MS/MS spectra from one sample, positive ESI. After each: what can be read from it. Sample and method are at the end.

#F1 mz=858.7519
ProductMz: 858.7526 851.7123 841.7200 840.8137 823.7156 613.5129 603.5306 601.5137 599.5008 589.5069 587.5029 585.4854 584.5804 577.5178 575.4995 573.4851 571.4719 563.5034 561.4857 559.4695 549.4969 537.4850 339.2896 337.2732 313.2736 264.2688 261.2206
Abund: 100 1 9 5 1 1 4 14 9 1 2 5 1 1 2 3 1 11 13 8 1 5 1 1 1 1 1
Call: Ion formula C54H100NO6+; adduct and structure open. Likely class: Glycerolipids. Observed at 609 s.
Peaks:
  261.2206: C18H29O+
  337.2732: C21H37O3+
  339.2896: C21H39O3+
  537.4850: C34H65O4+
  559.4695: C36H63O4+
  561.4857: C36H65O4+
  563.5034: C36H67O4+
  571.4719: C37H63O4+
  573.4851: C37H65O4+
  575.4995: C37H67O4+
  577.5178: C37H69O4+
  585.4854: C38H65O4+
  587.5029: C38H67O4+
  599.5008: C39H67O4+
  603.5306: C39H71O4+
  823.7156: C54H95O5+
  858.7526: C54H100NO6+ precursor

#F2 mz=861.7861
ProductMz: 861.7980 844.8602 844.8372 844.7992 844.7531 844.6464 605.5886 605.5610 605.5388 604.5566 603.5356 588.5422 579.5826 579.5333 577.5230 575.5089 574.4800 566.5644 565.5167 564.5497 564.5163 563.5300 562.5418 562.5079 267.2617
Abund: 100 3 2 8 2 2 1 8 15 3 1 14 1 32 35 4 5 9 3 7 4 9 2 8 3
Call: Best ion formula, uncertain: C55H105O6+. Observed at 649 s.

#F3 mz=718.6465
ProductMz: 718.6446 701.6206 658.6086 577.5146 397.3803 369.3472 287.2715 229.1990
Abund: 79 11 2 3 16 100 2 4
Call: Neutral losses: NH3 to 701.6206. Formula candidates: C44H84N3O4+ (score 0.16, explains 79%). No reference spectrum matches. Observed at 652 s.

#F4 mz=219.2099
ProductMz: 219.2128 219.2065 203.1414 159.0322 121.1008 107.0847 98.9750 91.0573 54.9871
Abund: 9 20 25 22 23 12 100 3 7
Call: Best ion formula, uncertain: C16H27+. This spectrum alone may not be enough to confirm it. Some main peaks are unassigned, so the spectrum may be mixed. Observed at 657 s.

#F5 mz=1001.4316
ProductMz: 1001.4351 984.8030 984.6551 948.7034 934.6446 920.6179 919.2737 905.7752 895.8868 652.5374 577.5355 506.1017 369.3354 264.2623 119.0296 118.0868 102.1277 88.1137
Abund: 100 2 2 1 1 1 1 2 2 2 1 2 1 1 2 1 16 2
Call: Fragments with one fitting formula: 118.0868 C5H12NO2+, 102.1277 C6H16N+. No confident formula. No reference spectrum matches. Observed at 628 s.

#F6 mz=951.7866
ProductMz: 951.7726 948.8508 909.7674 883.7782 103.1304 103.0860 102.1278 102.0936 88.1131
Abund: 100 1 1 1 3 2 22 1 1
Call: Fragments with one fitting formula: 103.0860 C4H11N2O+, 102.1278 C6H16N+. No confident formula. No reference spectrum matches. Observed at 651 s.

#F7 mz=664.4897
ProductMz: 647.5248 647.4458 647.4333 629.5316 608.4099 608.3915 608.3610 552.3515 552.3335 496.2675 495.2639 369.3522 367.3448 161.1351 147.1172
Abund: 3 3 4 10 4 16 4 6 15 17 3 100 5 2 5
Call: Formula candidates: C35H71NO8P+ (score 0.09, explains 36%). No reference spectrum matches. Observed at 644 s.

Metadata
Sample metadata: method: positive mode QTOF lipidomics; run type: pooled QC
Dataset: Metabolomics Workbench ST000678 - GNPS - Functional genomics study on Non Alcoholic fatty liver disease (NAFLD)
